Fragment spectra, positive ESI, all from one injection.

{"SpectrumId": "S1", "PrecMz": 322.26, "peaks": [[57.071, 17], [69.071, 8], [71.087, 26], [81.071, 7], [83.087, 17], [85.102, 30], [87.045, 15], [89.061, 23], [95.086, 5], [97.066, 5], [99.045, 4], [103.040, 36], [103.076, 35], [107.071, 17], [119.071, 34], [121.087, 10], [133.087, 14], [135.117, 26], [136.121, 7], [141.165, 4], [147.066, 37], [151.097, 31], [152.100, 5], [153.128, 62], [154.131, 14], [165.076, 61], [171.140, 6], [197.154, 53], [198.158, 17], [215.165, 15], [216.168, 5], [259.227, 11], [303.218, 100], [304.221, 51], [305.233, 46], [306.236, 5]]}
Low-mass fragments fit 133.087 C6H13O3+, 121.087 C5H13O3+, 119.071 C5H11O3+, 107.071 C4H11O3+, 103.076 C5H11O2+, 103.040 C4H7O3+, 97.066 C6H9O+, 95.086 C7H11+, 89.061 C4H9O2+, 87.045 C4H7O2+, 85.102 C6H13+, 83.087 C6H11+, 81.071 C6H9+, 71.087 C5H11+, 69.071 C5H9+. Commonly read as 89.061 (polyethylene glycol unit), though other structures fit. RT = 116 s

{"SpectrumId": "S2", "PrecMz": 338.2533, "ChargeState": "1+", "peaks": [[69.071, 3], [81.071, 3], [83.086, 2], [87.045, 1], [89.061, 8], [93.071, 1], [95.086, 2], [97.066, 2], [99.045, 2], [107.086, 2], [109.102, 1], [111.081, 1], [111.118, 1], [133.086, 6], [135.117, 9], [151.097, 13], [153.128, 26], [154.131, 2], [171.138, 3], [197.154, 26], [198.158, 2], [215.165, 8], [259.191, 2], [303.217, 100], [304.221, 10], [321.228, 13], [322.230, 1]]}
Low-mass fragments fit 153.128 C10H17O+, 135.117 C10H15+, 133.086 C6H13O3+, 89.061 C4H9O2+. RT = 115 s

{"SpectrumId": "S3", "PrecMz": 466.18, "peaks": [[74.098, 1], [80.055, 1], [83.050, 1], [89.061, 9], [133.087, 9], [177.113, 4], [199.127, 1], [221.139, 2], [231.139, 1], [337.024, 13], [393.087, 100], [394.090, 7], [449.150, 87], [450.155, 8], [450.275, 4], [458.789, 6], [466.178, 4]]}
Low-mass fragments fit 133.087 C6H13O3+, 89.061 C4H9O2+. RT = 117 s

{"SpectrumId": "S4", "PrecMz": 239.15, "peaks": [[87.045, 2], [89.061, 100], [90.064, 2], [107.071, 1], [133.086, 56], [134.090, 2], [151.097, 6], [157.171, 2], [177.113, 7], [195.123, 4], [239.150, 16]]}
Low-mass fragments fit 133.086 C6H13O3+, 89.061 C4H9O2+. Commonly read as 133.086 (polyethylene glycol unit), 89.061 (polyethylene glycol unit), though other structures fit. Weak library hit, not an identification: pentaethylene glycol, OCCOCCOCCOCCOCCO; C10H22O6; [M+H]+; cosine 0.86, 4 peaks. RT = 114 s

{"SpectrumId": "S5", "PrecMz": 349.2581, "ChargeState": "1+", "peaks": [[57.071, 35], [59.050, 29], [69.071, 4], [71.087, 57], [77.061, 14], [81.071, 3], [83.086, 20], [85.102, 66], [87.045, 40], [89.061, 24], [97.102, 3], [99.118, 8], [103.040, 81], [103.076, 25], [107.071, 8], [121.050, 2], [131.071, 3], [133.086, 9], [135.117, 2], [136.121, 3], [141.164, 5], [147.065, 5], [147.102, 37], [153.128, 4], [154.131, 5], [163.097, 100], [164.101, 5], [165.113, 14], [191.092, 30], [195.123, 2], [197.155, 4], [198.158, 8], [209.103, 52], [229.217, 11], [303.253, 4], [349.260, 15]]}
Likely magnesium adduct ion: MgC18H35N3O2+. RT = 116 s

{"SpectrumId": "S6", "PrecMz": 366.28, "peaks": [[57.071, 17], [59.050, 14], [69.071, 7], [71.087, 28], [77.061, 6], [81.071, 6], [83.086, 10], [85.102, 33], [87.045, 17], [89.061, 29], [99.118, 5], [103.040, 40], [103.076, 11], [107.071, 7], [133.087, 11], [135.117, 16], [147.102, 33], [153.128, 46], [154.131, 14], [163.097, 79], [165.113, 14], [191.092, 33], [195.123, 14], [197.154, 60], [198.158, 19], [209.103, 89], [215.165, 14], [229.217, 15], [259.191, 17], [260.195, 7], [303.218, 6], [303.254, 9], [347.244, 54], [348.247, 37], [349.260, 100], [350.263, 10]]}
Low-mass fragments fit 153.128 C10H17O+, 147.102 C7H15O3+, 135.117 C10H15+, 133.087 C6H13O3+, 107.071 C4H11O3+, 103.076 C5H11O2+, 103.040 C4H7O3+, 99.118 C7H15+, 89.061 C4H9O2+, 87.045 C4H7O2+, 85.102 C6H13+, 83.086 C6H11+, 81.071 C6H9+, 77.061 C3H9O2+, 71.087 C5H11+, 69.071 C5H9+. Commonly read as 89.061 (polyethylene glycol unit), though other structures fit. RT = 115 s

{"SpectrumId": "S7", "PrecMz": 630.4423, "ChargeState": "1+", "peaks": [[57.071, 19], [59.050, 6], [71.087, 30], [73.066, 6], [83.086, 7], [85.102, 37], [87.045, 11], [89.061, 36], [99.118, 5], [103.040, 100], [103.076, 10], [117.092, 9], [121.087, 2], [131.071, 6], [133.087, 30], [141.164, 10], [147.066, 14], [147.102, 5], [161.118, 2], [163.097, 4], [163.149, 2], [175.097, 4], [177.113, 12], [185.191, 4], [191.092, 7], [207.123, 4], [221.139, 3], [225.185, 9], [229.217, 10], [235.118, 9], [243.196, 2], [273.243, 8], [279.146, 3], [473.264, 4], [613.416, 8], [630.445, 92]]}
Low-mass fragments fit 147.102 C7H15O3+, 141.164 C10H21+, 133.087 C6H13O3+, 131.071 C6H11O3+, 117.092 C6H13O2+, 103.076 C5H11O2+, 103.040 C4H7O3+, 99.118 C7H15+, 89.061 C4H9O2+, 87.045 C4H7O2+, 85.102 C6H13+, 83.086 C6H11+, 73.066 C4H9O+, 71.087 C5H11+. Commonly read as 133.087 (polyethylene glycol unit), 89.061 (polyethylene glycol unit), though other structures fit. RT = 117 s

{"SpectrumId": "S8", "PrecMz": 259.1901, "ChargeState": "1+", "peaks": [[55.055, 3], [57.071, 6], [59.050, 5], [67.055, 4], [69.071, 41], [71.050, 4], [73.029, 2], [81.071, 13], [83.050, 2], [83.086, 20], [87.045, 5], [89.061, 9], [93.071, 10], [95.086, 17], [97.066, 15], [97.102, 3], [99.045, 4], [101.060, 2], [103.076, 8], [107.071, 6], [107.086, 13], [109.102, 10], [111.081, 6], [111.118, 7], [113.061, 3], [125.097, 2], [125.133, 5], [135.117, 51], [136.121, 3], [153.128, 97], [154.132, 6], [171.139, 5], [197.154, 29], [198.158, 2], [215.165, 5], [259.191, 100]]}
Low-mass fragments fit 153.128 C10H17O+, 111.118 C8H15+, 111.081 C7H11O+, 109.102 C8H13+, 107.071 C4H11O3+, 103.076 C5H11O2+, 97.066 C6H9O+, 95.086 C7H11+, 89.061 C4H9O2+, 87.045 C4H7O2+, 83.086 C6H11+, 81.071 C6H9+, 69.071 C5H9+. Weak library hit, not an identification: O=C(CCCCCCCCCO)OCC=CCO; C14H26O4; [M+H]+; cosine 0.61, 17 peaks. RT = 116 s

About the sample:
Source: Geodermatophilaceae_bacterium
Instrument: Q Exactive
Preparation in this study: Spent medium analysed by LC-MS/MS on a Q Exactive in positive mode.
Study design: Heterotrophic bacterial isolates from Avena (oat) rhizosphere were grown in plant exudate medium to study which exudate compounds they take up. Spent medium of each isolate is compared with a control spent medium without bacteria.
Sample metadata: strain: URHB0062; treatment: bacterial isolate incubation in plant exudates; material: spent medium; method: Q Exactive, positive mode, LC-MS/MS
Title: Avena isolates exudates uptake
